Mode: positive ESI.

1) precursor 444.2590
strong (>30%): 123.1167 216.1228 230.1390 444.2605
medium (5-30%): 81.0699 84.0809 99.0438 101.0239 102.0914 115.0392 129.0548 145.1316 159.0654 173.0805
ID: Ion formula probably C22H38NO8+. RT 142 s.
Peak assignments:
- 444.2605: C22H38NO8+ (precursor)
- 230.1390: C11H20NO4+
- 216.1228: C10H18NO4+
- 173.0805: C8H13O4+
- 159.0654: C7H11O4+
- 129.0548: C6H9O3+
- 123.1167: C9H15+
- 115.0392: C5H7O3+
- 102.0914: C5H12NO+
- 101.0239: C4H5O3+
- 99.0438: C5H7O2+
- 84.0809: C5H10N+
- 81.0699: C6H9+
Possible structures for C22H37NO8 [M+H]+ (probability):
- CCOC(=O)CCC(=O)OCCN1C(C)(C)CC(OC(=O)CCC(=O)OC)CC1(C)C (in silico) (0.12)
- not listed (0.88)

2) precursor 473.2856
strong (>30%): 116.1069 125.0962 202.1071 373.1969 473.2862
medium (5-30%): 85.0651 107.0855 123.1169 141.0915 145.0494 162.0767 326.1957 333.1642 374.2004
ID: By mass alone: 141.0915 C8H13O2+, 123.1169 C9H15+, 107.0855 C8H11+. Candidate ion formulas, none certain: C23H41N2O8+, score 0.25. RT 137 s.

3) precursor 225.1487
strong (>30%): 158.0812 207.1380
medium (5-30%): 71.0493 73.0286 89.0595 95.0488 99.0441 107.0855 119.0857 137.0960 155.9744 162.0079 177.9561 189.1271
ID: Ion C13H21O3+, likely [M+H]+ of C13H20O3; structure open. RT 138 s.
Peak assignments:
- 207.1380: C13H19O2+ (H2O lost)
- 189.1271: C13H17O+ (2 H2O lost)
- 137.0960: C9H13O+ (C4H8O2 lost)
- 119.0857: C9H11+
- 107.0855: C8H11+
- 99.0441: C5H7O2+
- 95.0488: C6H7O+
- 73.0286: C3H5O2+
- 71.0493: C4H7O+

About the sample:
Mass spectrometer: Q Exactive
Run type: blank
Method: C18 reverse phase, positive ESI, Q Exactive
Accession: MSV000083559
